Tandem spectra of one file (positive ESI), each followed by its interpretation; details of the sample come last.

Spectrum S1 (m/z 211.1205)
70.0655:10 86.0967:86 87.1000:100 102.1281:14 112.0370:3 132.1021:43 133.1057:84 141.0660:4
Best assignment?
Fragments with one fitting formula: 132.1021 C6H14NO2+, 102.1281 C6H16N+, 86.0967 C5H12N+, 70.0655 C4H8N+. It comes off at 0.8 min.

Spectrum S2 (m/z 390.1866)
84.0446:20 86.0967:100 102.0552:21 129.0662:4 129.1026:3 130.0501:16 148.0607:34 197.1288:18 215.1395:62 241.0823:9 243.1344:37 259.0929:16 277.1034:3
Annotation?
Tentatively Leu-Glu-Glu, CC(C)CC(N)C(=O)NC(CCC(=O)O)C(=O)NC(CCC(=O)O)C(=O)O or a related isomer (C16H27N3O8, [M+H]+). Class: Polypeptides. Confidence 0.52. It comes off at 1.0 min.
Peak formulas, by exact mass: 84.0446 = C4H6NO+ | 86.0967 = C5H12N+ | 102.0552 = C4H8NO2+ | 130.0501 = C5H8NO3+ | 148.0607 = C5H10NO4+ | 197.1288 = C10H17N2O2+ | 215.1395 = C10H19N2O3+ | 241.0823 = C10H13N2O5+ | 243.1344 = C11H19N2O4+ | 259.0929 = C10H15N2O6+
Ranked candidates for C16H27N3O8 [M+H]+: Leu-Glu-Glu, CC(C)CC(N)C(=O)NC(CCC(=O)O)C(=O)NC(CCC(=O)O)C(=O)O, p=40% | Ile-Glu-Glu, CCC(C)C(N)C(=O)NC(CCC(=O)O)C(=O)NC(CCC(=O)O)C(=O)O, p=6% | not listed, p=54%

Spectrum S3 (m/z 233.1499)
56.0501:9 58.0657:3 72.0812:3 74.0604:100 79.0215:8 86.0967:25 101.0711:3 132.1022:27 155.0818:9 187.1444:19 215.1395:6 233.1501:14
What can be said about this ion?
Ion C10H21N2O4+, likely [M+H]+ of C10H20N2O4; structure open. Confidence 0.99. It comes off at 1.0 min.
Peak formulas, by exact mass: 56.0501 = C3H6N+ | 74.0604 = C3H8NO+ | 86.0967 = C5H12N+ | 132.1022 = C6H14NO2+ | 155.0818 = C7H11N2O2+ (loss of C3H10O2) | 187.1444 = C9H19N2O2+ (loss of CH2O2) | 215.1395 = C10H19N2O3+ (loss of H2O) | 233.1501 = precursor
Ranked candidates for C10H20N2O4 [M+H]+: Threonylleucine, CC(C)CC(NC(=O)C(N)C(C)O)C(=O)O, p=30% | Thr-Ile, CCC(C)C(NC(=O)C(N)C(C)O)C(=O)O, p=10% | not listed, p=60%

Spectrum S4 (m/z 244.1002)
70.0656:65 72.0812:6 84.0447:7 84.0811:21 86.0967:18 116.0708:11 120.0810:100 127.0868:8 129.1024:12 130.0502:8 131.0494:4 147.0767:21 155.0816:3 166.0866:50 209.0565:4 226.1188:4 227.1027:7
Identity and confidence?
Fragments with one fitting formula: 166.0866 C9H12NO2+, 147.0767 C5H11N2O3+, 130.0502 C5H8NO3+, 120.0810 C8H10N+, 116.0708 C5H10NO2+, 86.0967 C5H12N+, 84.0811 C5H10N+, 84.0447 C4H6NO+, 72.0812 C4H10N+, 70.0656 C4H8N+. Formula candidates: C11H18NO3S+ 0.36. It comes off at 0.8 min.

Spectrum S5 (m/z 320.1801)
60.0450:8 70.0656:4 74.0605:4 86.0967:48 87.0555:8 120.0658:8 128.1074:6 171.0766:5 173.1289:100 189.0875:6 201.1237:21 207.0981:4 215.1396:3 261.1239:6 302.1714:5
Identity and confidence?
Fragments with one fitting formula: 173.1289 C8H17N2O2+, 128.1074 C7H14NO+, 120.0658 C4H10NO3+, 87.0555 C3H7N2O+, 86.0967 C5H12N+, 60.0450 C2H6NO+. It comes off at 0.9 min.

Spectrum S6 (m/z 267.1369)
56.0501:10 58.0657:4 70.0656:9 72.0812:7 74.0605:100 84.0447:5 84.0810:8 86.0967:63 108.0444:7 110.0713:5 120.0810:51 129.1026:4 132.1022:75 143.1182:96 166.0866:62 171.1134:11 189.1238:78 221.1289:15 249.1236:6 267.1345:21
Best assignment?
Ion formula probably C13H19N2O4+. Confidence 0.63. It comes off at 1.0 min.
Peak formulas, by exact mass: 56.0501 = C3H6N+ | 58.0657 = C3H8N+ | 70.0656 = C4H8N+ | 72.0812 = C4H10N+ | 74.0605 = C3H8NO+ | 84.0447 = C4H6NO+ | 84.0810 = C5H10N+ | 86.0967 = C5H12N+ | 108.0444 = C6H6NO+ | 120.0810 = C8H10N+ | 132.1022 = C6H14NO2+ | 143.1182 = C7H15N2O+ | 166.0866 = C9H12NO2+ | 171.1134 = C8H15N2O2+ (loss of C5H4O2) | 221.1289 = C12H17N2O2+ (loss of CH2O2) | 249.1236 = C13H17N2O3+ (loss of H2O) | 267.1345 = precursor

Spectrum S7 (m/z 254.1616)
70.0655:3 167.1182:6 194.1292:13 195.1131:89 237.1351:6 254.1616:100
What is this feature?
Tentatively Verpacamide A, NC(N)=NCCCC1NC(=O)C2CCCN2C1=O or a related isomer (C11H19N5O2, [M+H]+). Confidence 0.60. It comes off at 0.9 min.
Peak formulas, by exact mass: 167.1182 = C9H15N2O+ (loss of C2H5N3O) | 194.1292 = C10H16N3O+ (loss of CH4N2O) | 195.1131 = C10H15N2O2+ (loss of CH5N3) | 237.1351 = C11H17N4O2+ (loss of NH3) | 254.1616 = precursor
Ranked candidates for C11H19N5O2 [M+H]+: Verpacamide A, NC(N)=NCCCC1NC(=O)C2CCCN2C1=O, p=60% | not listed, p=40%

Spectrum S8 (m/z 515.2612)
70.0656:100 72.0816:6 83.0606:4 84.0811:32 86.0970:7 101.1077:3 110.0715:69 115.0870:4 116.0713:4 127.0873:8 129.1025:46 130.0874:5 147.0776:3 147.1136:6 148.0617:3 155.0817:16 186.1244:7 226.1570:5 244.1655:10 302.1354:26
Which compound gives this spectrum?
Fragments with one fitting formula: 155.0817 C7H11N2O2+, 147.1136 C6H15N2O2+, 129.1025 C6H13N2O+, 127.0873 C6H11N2O+, 110.0715 C5H8N3+, 86.0970 C5H12N+, 84.0811 C5H10N+, 70.0656 C4H8N+. It comes off at 1.0 min.

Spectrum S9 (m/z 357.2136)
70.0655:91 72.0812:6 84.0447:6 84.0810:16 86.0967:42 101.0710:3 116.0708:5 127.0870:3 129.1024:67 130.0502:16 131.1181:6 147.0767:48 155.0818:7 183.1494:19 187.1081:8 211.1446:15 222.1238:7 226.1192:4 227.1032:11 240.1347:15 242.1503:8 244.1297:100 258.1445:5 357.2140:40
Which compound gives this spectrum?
Tentatively Ile-Pro-Gln, CCC(C)C(N)C(=O)N1CCCC1C(=O)NC(CCC(N)=O)C(=O)O or a related isomer (C16H28N4O5, [M+H]+). Confidence 0.52. It comes off at 1.0 min.
Peak formulas, by exact mass: 70.0655 = C4H8N+ | 72.0812 = C4H10N+ | 84.0447 = C4H6NO+ | 84.0810 = C5H10N+ | 86.0967 = C5H12N+ | 116.0708 = C5H10NO2+ | 129.1024 = C6H13N2O+ | 130.0502 = C5H8NO3+ | 131.1181 = C6H15N2O+ | 147.0767 = C5H11N2O3+ | 155.0818 = C7H11N2O2+ | 183.1494 = C10H19N2O+ | 187.1081 = C8H15N2O3+ | 211.1446 = C11H19N2O2+ | 222.1238 = C11H16N3O2+ | 227.1032 = C10H15N2O4+ | 240.1347 = C11H18N3O3+ | 242.1503 = C11H20N3O3+ | 244.1297 = C10H18N3O4+ | 258.1445 = C11H20N3O4+ (loss of C5H9NO) | 357.2140 = precursor
Ranked candidates for C16H28N4O5 [M+H]+: Leu-Pro-Gln, CC(C)CC(N)C(=O)N1CCCC1C(=O)NC(CCC(N)=O)C(=O)O, p=15% | Ile-Pro-Gln, CCC(C)C(N)C(=O)N1CCCC1C(=O)NC(CCC(N)=O)C(=O)O, p=12% | not listed, p=73%

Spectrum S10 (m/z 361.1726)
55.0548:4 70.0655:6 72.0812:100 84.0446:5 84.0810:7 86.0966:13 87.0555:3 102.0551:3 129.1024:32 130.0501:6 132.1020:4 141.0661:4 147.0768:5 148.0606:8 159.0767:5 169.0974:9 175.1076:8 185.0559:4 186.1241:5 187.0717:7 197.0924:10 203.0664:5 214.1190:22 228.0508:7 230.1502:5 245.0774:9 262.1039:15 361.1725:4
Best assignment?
Tentatively Val-Asn-Glu, CC(C)C(N)C(=O)NC(CC(N)=O)C(=O)NC(CCC(=O)O)C(=O)O or a related isomer (C14H24N4O7, [M+H]+). Confidence 0.61. It comes off at 0.8 min.
Peak formulas, by exact mass: 70.0655 = C4H8N+ | 72.0812 = C4H10N+ | 84.0446 = C4H6NO+ | 84.0810 = C5H10N+ | 86.0966 = C5H12N+ | 129.1024 = C6H13N2O+ | 130.0501 = C5H8NO3+ | 141.0661 = C6H9N2O2+ | 147.0768 = C5H11N2O3+ | 148.0606 = C5H10NO4+ | 159.0767 = C6H11N2O3+ | 169.0974 = C8H13N2O2+ | 175.1076 = C7H15N2O3+ | 185.0559 = C7H9N2O4+ | 186.1241 = C8H16N3O2+ | 187.0717 = C7H11N2O4+ | 197.0924 = C9H13N2O3+ | 203.0664 = C7H11N2O5+ | 214.1190 = C9H16N3O3+ | 228.0508 = C9H10NO6+ | 230.1502 = C10H20N3O3+ | 245.0774 = C9H13N2O6+ | 262.1039 = C9H16N3O6+ (loss of C5H9NO) | 361.1725 = precursor
Ranked candidates for C14H24N4O7 [M+H]+: Val-Asn-Glu, CC(C)C(N)C(=O)NC(CC(N)=O)C(=O)NC(CCC(=O)O)C(=O)O, p=61% | not listed, p=39%

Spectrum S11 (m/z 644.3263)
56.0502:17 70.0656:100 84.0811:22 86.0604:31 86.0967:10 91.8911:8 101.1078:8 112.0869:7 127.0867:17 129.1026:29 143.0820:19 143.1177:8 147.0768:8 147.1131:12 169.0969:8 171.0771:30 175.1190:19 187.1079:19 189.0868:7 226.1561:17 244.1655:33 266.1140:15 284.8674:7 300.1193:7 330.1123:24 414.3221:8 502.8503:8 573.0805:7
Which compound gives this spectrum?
Fragments with one fitting formula: 171.0771 C7H11N2O3+, 147.1131 C6H15N2O2+, 147.0768 C5H11N2O3+, 143.1177 C7H15N2O+, 143.0820 C6H11N2O2+, 129.1026 C6H13N2O+, 127.0867 C6H11N2O+, 112.0869 C5H10N3+, 101.1078 C5H13N2+, 86.0967 C5H12N+, 86.0604 C4H8NO+, 84.0811 C5H10N+, 70.0656 C4H8N+. It comes off at 1.0 min.

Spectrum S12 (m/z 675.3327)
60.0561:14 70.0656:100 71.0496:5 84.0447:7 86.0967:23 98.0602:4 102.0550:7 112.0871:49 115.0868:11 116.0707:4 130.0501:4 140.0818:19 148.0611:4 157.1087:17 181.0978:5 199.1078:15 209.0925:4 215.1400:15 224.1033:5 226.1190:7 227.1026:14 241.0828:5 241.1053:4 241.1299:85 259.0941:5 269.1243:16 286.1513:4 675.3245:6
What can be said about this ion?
Tentatively CC(C)CC(NC(=O)C(CCC(=O)O)NC(=O)C(N)CCCN=C(N)N)C(=O)NC(CCC(=O)O)C(=O)NC(CCC(=O)O)C(=O)O or a related isomer (C27H46N8O12, [M+H]+). Confidence 0.50. It comes off at 1.0 min.
Peak formulas, by exact mass: 70.0656 = C4H8N+ | 71.0496 = C4H7O+ | 84.0447 = C4H6NO+ | 86.0967 = C5H12N+ | 98.0602 = C5H8NO+ | 102.0550 = C4H8NO2+ | 112.0871 = C5H10N3+ | 115.0868 = C5H11N2O+ | 130.0501 = C5H8NO3+ | 140.0818 = C6H10N3O+ | 157.1087 = C6H13N4O+ | 181.0978 = C9H13N2O2+ | 199.1078 = C9H15N2O3+ | 215.1400 = C10H19N2O3+ | 224.1033 = C10H14N3O3+ | 226.1190 = C10H16N3O3+ | 227.1026 = C10H15N2O4+ | 241.1053 = C8H13N6O3+ | 241.1299 = C10H17N4O3+ | 259.0941 = C11H11N6O2+ | 675.3245 = precursor

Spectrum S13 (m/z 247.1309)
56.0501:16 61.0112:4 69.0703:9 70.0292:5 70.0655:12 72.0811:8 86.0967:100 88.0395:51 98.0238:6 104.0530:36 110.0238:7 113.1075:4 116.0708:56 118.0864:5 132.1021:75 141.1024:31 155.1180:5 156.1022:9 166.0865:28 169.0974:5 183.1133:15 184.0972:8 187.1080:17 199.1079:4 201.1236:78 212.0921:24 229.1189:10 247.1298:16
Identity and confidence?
Fragments with one fitting formula: 156.1022 C8H14NO2+, 141.1024 C7H13N2O+, 132.1021 C6H14NO2+, 116.0708 C5H10NO2+, 98.0238 C4H4NO2+, 88.0395 C3H6NO2+, 86.0967 C5H12N+, 72.0811 C4H10N+, 70.0655 C4H8N+, 70.0292 C3H4NO+, 69.0703 C5H9+, 56.0501 C3H6N+. It comes off at 1.1 min.

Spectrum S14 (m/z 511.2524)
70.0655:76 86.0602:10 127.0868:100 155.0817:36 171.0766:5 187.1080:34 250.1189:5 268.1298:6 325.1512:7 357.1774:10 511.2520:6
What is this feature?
Tentatively CC(NC(=O)C1CCCN1C(=O)CNC(=O)C1CC(O)CN1C(=O)C1CCCN1C(=O)CN)C(=O)O or a related isomer (C22H34N6O8, [M+H]+). Confidence 0.65. It comes off at 0.9 min.
Peak formulas, by exact mass: 70.0655 = C4H8N+ | 86.0602 = C4H8NO+ | 127.0868 = C6H11N2O+ | 155.0817 = C7H11N2O2+ | 171.0766 = C7H11N2O3+ | 187.1080 = C8H15N2O3+ | 250.1189 = C12H16N3O3+ | 268.1298 = C12H18N3O4+ | 325.1512 = C14H21N4O5+ | 357.1774 = C15H25N4O6+ | 511.2520 = precursor
Ranked candidates for C22H34N6O8 [M+H]+: CC(NC(=O)C1CCCN1C(=O)CNC(=O)C1CC(O)CN1C(=O)C1CCCN1C(=O)CN)C(=O)O, p=65% | not listed, p=35%

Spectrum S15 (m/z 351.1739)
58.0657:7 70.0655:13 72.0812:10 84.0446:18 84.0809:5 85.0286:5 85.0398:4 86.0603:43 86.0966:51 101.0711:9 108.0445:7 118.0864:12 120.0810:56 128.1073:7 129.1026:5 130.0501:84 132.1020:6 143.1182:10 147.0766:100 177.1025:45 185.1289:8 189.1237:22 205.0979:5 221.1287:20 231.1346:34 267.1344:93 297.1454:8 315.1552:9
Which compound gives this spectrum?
Fragments with one fitting formula: 147.0766 C5H11N2O3+, 143.1182 C7H15N2O+, 132.1020 C6H14NO2+, 130.0501 C5H8NO3+, 128.1073 C7H14NO+, 120.0810 C8H10N+, 118.0864 C5H12NO2+, 108.0445 C6H6NO+, 101.0711 C4H9N2O+, 86.0966 C5H12N+, 86.0603 C4H8NO+, 85.0286 C4H5O2+, 84.0446 C4H6NO+, 72.0812 C4H10N+, 70.0655 C4H8N+, 58.0657 C3H8N+. It comes off at 1.1 min.

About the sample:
Organism: Bacteroides thetaiotaomicron
MS platform: Q Exactive
Preparation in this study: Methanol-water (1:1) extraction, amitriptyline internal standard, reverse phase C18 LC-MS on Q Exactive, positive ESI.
Time: 24 h
Strain: VPI-5482
Extract: methanol-water (1:1)
Method: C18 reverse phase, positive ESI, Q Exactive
Medium: diluted BHI
Setting: anaerobic
Material: culture supernatant
Treatment: reference chemical mix
Dose: 10 uL
Title: Bacteroides thetaiotaomicron
Tags: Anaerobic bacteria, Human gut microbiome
